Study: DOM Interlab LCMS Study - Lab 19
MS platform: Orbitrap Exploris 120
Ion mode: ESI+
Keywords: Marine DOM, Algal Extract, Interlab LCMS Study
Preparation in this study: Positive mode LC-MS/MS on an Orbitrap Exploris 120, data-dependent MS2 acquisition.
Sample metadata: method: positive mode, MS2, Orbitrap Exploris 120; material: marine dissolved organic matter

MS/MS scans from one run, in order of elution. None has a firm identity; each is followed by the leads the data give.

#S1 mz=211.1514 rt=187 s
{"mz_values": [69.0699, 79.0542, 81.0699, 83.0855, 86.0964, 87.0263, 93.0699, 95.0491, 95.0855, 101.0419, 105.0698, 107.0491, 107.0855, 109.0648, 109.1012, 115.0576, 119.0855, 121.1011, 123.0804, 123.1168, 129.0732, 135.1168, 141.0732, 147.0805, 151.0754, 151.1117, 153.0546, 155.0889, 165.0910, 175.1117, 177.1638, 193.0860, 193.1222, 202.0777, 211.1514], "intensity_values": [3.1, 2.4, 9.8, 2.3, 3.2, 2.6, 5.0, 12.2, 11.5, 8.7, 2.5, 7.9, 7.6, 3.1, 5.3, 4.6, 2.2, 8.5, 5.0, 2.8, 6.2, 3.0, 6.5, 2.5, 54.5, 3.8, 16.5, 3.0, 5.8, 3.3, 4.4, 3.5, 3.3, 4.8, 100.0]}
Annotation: Best ion formula, uncertain: C13H23S+.

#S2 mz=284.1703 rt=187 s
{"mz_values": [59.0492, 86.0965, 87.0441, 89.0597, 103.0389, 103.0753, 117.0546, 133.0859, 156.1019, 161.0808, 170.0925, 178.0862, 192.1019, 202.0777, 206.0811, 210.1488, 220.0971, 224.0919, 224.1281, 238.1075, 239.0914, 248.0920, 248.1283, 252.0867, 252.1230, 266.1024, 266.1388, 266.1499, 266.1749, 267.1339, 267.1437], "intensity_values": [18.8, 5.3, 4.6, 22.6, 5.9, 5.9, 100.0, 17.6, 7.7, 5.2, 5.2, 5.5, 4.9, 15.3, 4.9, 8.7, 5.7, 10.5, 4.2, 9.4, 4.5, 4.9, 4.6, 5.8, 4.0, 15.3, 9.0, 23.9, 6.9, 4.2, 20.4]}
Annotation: Mass differences fit NH3 to 267.1437. Candidate ion formulas, none certain: C11H26NO7+ (score 0.76, explains 52%). Assuming C11H26NO7+: peaks explained: 267.1437 C11H23O7+, 156.1019 C8H14NO2+, 133.0859 C6H13O3+, 117.0546 C5H9O3+, 103.0753 C5H11O2+, 103.0389 C4H7O3+, 89.0597 C4H9O2+, 87.0441 C4H7O2+, 59.0492 C3H7O+.

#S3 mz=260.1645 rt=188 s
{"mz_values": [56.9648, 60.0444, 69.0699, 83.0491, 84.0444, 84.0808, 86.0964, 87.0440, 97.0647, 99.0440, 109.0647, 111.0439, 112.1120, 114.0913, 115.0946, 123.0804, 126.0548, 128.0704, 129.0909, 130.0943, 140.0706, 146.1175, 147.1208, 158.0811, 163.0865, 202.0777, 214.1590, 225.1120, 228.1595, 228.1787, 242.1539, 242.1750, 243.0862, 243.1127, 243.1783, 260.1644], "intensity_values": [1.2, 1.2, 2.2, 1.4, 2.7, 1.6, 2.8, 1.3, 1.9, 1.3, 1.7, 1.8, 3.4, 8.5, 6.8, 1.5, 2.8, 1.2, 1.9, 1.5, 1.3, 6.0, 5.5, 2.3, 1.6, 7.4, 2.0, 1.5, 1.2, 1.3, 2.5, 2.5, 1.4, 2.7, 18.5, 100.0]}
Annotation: Best ion formula, uncertain: C16H22NO2+. A better scan would help confirm this.

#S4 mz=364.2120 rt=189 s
{"mz_values": [70.0651, 72.0808, 86.0964, 124.1120, 130.0862, 202.0777, 221.0555, 277.1180, 300.1228, 304.1179, 314.1752, 318.1335, 319.1289, 332.1856, 333.1082, 346.0912, 346.1282, 346.1398, 346.1648, 346.2009, 347.1121, 347.1238, 347.1598, 364.2116], "intensity_values": [1.0, 1.0, 1.4, 2.0, 0.9, 2.9, 0.8, 0.9, 1.1, 1.0, 1.8, 1.3, 1.1, 20.7, 1.9, 0.9, 2.8, 1.2, 2.0, 1.2, 1.0, 2.1, 1.5, 100.0], "label": ["C4H8N+", "C4H10N+", "C5H12N+", "C8H14N+", "C6H12NO2+", "", "", "", "", "", "C19H24NO3+ loss of CH6O2", "", "", "C19H26NO4+ loss of CH4O", "", "", "", "", "", "C20H28NO4+ loss of H2O", "", "", "", "C20H30NO5+ precursor"]}
Annotation: Ion C20H30NO5+, likely [M+H]+ of C20H29NO5; structure open. (p = 0.84)

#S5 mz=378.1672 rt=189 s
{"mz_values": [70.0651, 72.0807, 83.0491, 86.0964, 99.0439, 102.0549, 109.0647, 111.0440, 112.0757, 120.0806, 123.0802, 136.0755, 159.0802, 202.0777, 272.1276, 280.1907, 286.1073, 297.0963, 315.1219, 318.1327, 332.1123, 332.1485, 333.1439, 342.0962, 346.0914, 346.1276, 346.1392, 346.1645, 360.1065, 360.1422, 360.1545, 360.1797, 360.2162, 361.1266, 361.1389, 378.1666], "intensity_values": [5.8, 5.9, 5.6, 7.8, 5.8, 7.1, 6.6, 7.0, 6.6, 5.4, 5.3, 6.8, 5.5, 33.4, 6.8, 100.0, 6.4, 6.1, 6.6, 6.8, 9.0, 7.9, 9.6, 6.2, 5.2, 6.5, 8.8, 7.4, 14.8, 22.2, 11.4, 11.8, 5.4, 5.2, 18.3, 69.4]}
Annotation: Mass differences fit H3PO4 to 280.1907. Low-mass fragments fit 136.0755 C8H10NO+, 120.0806 C8H10N+, 112.0757 C6H10NO+, 111.0440 C6H7O2+, 109.0647 C7H9O+, 102.0549 C4H8NO2+, 99.0439 C5H7O2+, 86.0964 C5H12N+, 83.0491 C5H7O+, 72.0807 C4H10N+, 70.0651 C4H8N+. Candidate ion formulas, none certain: C16H29NO7P+ (score 0.14, explains 48%).

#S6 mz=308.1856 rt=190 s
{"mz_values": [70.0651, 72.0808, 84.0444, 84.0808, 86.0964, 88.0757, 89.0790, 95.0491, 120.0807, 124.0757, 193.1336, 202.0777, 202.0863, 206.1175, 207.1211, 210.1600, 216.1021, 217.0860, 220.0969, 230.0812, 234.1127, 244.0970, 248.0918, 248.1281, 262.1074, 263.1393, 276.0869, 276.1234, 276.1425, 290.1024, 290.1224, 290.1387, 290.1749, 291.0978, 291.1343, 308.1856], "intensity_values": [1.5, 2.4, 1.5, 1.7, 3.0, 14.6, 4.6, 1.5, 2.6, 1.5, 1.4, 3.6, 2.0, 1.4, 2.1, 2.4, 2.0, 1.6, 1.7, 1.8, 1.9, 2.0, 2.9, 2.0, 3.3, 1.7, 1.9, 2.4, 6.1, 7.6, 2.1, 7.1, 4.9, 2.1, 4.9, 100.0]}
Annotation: Best ion formula, uncertain: C17H26NO4+. A better scan would help confirm this.

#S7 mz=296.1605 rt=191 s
{"mz_values": [72.0808, 84.0808, 86.0964, 120.0807, 140.0376, 162.1026, 177.0910, 179.1178, 190.0863, 190.1226, 192.1019, 202.0777, 204.1019, 205.0860, 218.0813, 218.1175, 222.1125, 222.1490, 232.0969, 236.0916, 236.1282, 246.1125, 250.1075, 250.1438, 251.1390, 260.1281, 264.0873, 264.1230, 264.1595, 278.1024, 278.1388, 278.1496, 278.1750, 279.1230, 279.1341, 296.1608], "intensity_values": [1.6, 3.5, 3.3, 3.6, 1.6, 8.5, 1.7, 1.6, 1.9, 1.8, 1.8, 4.0, 2.4, 1.8, 3.3, 2.0, 1.9, 3.3, 2.3, 3.6, 2.4, 3.2, 4.9, 1.9, 1.6, 1.6, 3.4, 6.4, 2.0, 9.2, 11.4, 2.0, 5.6, 2.1, 2.8, 100.0], "label": ["C4H10N+", "C5H10N+", "C5H12N+", "C8H10N+ loss of C6H12N2O4", "", "C9H12N3+ loss of C5H10O4", "C11H13O2+ loss of C3H9N3O2", "C10H15N2O+ loss of C4H7NO3", "C11H12NO2+ loss of C3H10N2O2", "C12H16NO+ loss of C2H6N2O3", "C11H14NO2+ loss of C3H8N2O2", "", "C12H14NO2+ loss of C2H8N2O2", "C12H13O3+ loss of C2H9N3O", "C12H12NO3+ loss of C2H10N2O", "C13H16NO2+ loss of CH6N2O2", "C12H16NO3+ loss of C2H6N2O", "C13H20NO2+ loss of CH2N2O2", "C13H14NO3+ loss of CH8N2O", "C12H14NO4+ loss of C2H8N2", "C13H18NO3+ loss of CH4N2O", "", "C13H16NO4+ loss of CH6N2", "", "C13H19N2O3+ loss of CH3NO", "", "", "", "", "", "", "C14H20N3O3+ loss of H2O", "", "", "C14H19N2O4+ loss of NH3", "C14H22N3O4+ precursor"]}
Annotation: Best ion formula, uncertain: C14H22N3O4+. This ion alone may not settle the call. (p = 0.78)

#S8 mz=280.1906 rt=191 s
{"mz_values": [70.0651, 71.0492, 84.0808, 86.0964, 91.0542, 127.0389, 138.0549, 174.1277, 175.0992, 176.1069, 180.1383, 181.1461, 182.0270, 192.1019, 194.1176, 202.0777, 202.1226, 206.1176, 212.1281, 216.0654, 220.0970, 220.1332, 230.0812, 230.1176, 234.1125, 234.1489, 248.0918, 248.1280, 262.0713, 262.1075, 262.1261, 262.1438, 262.1800, 263.1027, 263.1391, 280.1906], "intensity_values": [0.9, 1.3, 0.9, 2.4, 1.6, 1.3, 1.1, 1.4, 1.3, 0.9, 3.8, 1.8, 1.2, 1.2, 1.0, 2.7, 3.3, 1.3, 10.2, 0.9, 1.7, 1.8, 1.3, 1.1, 1.7, 1.7, 5.5, 1.7, 1.0, 3.8, 0.9, 4.2, 1.6, 1.2, 1.5, 100.0], "label": ["C4H8N+", "C4H7O+", "C5H10N+ loss of C11H16O3", "C5H12N+ loss of C11H14O3", "C7H7+ loss of C9H19NO3", "C6H7O3+ loss of C10H19N", "C7H8NO2+ loss of C9H18O", "C12H16N+ loss of C4H10O3", "C11H13NO+•", "C11H14NO+ loss of C5H12O2", "C11H18NO+ loss of C5H8O2", "", "", "C11H14NO2+ loss of C5H12O", "C11H16NO2+ loss of C5H10O", "", "C13H16NO+ loss of C3H10O2", "C12H16NO2+ loss of C4H10O", "C11H18NO3+ loss of C5H8", "", "", "C13H18NO2+ loss of C3H8O", "", "", "", "C14H20NO2+ loss of C2H6O", "", "", "", "", "", "", "C16H24NO2+ loss of H2O", "", "", "C16H26NO3+ precursor"]}
Annotation: Best ion formula, uncertain: C16H26NO3+. (p = 0.72)
